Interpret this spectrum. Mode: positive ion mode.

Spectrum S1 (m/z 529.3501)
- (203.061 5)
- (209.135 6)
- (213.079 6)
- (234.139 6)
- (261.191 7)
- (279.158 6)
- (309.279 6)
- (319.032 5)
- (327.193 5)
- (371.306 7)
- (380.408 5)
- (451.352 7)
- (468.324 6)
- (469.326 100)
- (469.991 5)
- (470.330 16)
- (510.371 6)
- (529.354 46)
Best ion formula, uncertain: C30H50NaO6+. Retention time: 530 s.

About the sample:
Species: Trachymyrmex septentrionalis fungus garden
Acquired on: maXis
Extract: dichloromethane/methanol
Method: C18 reversed phase, ESI, maXis Q-TOF
Material: fungus garden
Title: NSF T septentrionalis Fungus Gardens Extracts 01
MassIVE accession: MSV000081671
